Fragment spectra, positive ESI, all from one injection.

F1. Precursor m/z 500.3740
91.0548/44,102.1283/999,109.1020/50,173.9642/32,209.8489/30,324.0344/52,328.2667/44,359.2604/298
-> Fragments with one fitting formula: 109.1020 C8H13+, 102.1283 C6H16N+. No confident formula. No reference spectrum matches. RT 364 s.

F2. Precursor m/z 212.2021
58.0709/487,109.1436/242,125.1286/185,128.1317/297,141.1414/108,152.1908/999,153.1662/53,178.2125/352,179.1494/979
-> Best ion formula, uncertain: C13H26NO+. This scan alone may not settle the call. Much of the strong signal is not assigned to this ion. RT 413 s.

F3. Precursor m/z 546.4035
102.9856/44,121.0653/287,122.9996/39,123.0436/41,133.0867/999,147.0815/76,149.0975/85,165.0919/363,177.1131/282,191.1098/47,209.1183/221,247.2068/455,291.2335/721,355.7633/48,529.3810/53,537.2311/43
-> Tentatively CCCCCCCCCc1ccc(OCCOCCOCCOCCOCCOCCOCCO)cc1 or a related isomer (C29H52O8, [M+NH4]+). RT 507 s.
Fragment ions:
  121.0653 C8H9O+
  147.0815 C10H11O+
  149.0975 C10H13O+
  165.0919 C10H13O2+
  209.1183 C12H17O3+
  247.2068 C17H27O+
  291.2335 C19H31O2+
Possible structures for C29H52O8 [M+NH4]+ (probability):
  CCCCCCCCCc1ccc(OCCOCCOCCOCCOCCOCCOCCO)cc1 21%
  CCCCCCC(C)(C)c1ccc(OCCOCCOCCOCCOCCOCCOCCO)cc1 17%
  other 62%

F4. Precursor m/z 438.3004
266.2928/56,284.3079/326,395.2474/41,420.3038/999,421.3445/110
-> The ion is C21H45NO6P+. This scan alone may not settle the call. Much of the strong signal is not assigned to this ion. RT 511 s.

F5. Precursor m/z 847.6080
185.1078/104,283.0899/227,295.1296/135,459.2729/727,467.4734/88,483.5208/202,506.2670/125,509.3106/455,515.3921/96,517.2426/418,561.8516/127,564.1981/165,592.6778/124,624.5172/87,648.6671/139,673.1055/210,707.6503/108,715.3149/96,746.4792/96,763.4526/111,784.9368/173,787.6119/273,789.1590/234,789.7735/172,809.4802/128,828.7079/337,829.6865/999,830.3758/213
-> Best ion formula, uncertain: C48H83N2O10+. Much of the strong signal is not assigned to this ion. RT 943 s.

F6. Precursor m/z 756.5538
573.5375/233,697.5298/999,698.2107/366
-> Best ion formula, uncertain: C40H80NNaO8P+. This scan alone may not settle the call. Much of the strong signal is not assigned to this ion. RT 1225 s.

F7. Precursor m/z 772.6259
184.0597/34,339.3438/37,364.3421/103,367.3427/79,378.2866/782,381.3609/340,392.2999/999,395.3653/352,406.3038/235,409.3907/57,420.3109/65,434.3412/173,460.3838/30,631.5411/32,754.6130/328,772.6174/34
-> Best ion formula, uncertain: C44H87NO7P+. RT 1473 s.

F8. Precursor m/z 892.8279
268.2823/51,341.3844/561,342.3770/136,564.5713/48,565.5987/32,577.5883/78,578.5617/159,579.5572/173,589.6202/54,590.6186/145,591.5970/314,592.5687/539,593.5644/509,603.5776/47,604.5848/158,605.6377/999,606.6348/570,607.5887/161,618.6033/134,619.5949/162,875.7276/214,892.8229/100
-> Best ion formula, uncertain: C56H108NO6+. What was isolated is the M+2 isotope of that ion. RT 1712 s.

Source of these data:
Sample origin: Homo sapiens
MS platform: LTQ Orbitrap Velos
Study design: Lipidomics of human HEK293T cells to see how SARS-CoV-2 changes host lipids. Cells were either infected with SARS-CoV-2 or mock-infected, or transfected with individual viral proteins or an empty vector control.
Material: cells
Time: 48 h
Strain: HEK293T
Study: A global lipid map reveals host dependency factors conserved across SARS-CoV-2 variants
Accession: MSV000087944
